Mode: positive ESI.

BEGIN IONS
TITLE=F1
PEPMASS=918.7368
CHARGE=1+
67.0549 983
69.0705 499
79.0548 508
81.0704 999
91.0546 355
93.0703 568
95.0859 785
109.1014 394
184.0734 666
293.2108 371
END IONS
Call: Fragments with one fitting formula: 109.1014 C8H13+, 95.0859 C7H11+, 93.0703 C7H9+, 91.0546 C7H7+, 81.0704 C6H9+, 79.0548 C6H7+, 69.0705 C5H9+, 67.0549 C5H7+. No confident formula. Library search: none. RT 4.7 min.

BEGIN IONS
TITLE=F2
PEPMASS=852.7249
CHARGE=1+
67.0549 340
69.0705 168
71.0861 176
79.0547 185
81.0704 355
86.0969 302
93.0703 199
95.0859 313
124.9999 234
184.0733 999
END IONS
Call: Fragments with one fitting formula: 95.0859 C7H11+, 93.0703 C7H9+, 86.0969 C5H12N+, 81.0704 C6H9+, 79.0547 C6H7+, 71.0861 C5H11+, 69.0705 C5H9+, 67.0549 C5H7+. No confident formula. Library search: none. RT 5.4 min.

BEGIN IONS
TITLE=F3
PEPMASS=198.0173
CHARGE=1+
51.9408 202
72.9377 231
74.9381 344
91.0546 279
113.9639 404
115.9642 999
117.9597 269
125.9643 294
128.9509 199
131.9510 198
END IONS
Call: Reads as inorganic or metal-containing ion. RT 5.8 min.

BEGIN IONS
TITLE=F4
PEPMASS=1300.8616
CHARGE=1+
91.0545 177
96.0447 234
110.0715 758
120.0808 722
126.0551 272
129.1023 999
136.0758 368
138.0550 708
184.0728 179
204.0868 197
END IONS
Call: Fragments with one fitting formula: 120.0808 C8H10N+, 110.0715 C5H8N3+, 96.0447 C5H6NO+, 91.0545 C7H7+. No confident formula. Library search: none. RT 6.0 min.

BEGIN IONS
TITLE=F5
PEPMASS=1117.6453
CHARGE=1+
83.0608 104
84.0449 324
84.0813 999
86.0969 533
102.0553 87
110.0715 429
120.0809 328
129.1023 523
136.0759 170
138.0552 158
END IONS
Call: Fragments with one fitting formula: 120.0809 C8H10N+, 110.0715 C5H8N3+, 102.0553 C4H8NO2+, 86.0969 C5H12N+, 84.0813 C5H10N+, 84.0449 C4H6NO+, 83.0608 C4H7N2+. No confident formula. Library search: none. RT 6.0 min.

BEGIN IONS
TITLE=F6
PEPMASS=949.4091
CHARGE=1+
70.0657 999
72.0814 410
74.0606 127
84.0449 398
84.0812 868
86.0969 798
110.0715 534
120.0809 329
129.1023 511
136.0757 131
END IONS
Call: Fragments with one fitting formula: 120.0809 C8H10N+, 110.0715 C5H8N3+, 86.0969 C5H12N+, 84.0812 C5H10N+, 84.0449 C4H6NO+, 74.0606 C3H8NO+, 72.0814 C4H10N+, 70.0657 C4H8N+. No confident formula. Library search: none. RT 6.0 min.

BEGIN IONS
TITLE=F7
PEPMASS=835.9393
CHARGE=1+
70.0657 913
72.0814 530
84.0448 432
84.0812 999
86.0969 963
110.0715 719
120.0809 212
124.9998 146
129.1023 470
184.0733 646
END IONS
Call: Fragments with one fitting formula: 120.0809 C8H10N+, 110.0715 C5H8N3+, 86.0969 C5H12N+, 84.0812 C5H10N+, 84.0448 C4H6NO+, 72.0814 C4H10N+, 70.0657 C4H8N+. No confident formula. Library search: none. RT 6.1 min.

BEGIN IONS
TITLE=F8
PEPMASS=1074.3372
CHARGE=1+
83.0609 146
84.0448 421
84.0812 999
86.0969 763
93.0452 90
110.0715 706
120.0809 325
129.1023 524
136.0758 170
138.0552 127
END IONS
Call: Fragments with one fitting formula: 120.0809 C8H10N+, 110.0715 C5H8N3+, 93.0452 C5H5N2+, 86.0969 C5H12N+, 84.0812 C5H10N+, 84.0448 C4H6NO+, 83.0609 C4H7N2+. No confident formula. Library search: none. RT 6.1 min.

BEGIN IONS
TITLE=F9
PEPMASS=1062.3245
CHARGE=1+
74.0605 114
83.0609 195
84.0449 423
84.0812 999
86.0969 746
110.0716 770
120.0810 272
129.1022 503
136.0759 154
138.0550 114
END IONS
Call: Fragments with one fitting formula: 120.0810 C8H10N+, 110.0716 C5H8N3+, 86.0969 C5H12N+, 84.0812 C5H10N+, 84.0449 C4H6NO+, 83.0609 C4H7N2+, 74.0605 C3H8NO+. No confident formula. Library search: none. RT 6.1 min.

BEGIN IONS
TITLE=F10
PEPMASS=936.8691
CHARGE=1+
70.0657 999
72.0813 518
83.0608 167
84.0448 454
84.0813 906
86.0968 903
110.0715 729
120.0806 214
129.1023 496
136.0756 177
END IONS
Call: Fragments with one fitting formula: 120.0806 C8H10N+, 110.0715 C5H8N3+, 86.0968 C5H12N+, 84.0813 C5H10N+, 84.0448 C4H6NO+, 83.0608 C4H7N2+, 72.0813 C4H10N+, 70.0657 C4H8N+. No confident formula. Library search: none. RT 6.1 min.

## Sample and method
Sample origin: Mus musculus
Instrument: Q Exactive
Latitude and longitude as deposited: 35.19 N, 97.44 W
Method: C8 column, positive mode, Q Exactive
Extract: methanol-water (1:1)
Material: heart slices
Title: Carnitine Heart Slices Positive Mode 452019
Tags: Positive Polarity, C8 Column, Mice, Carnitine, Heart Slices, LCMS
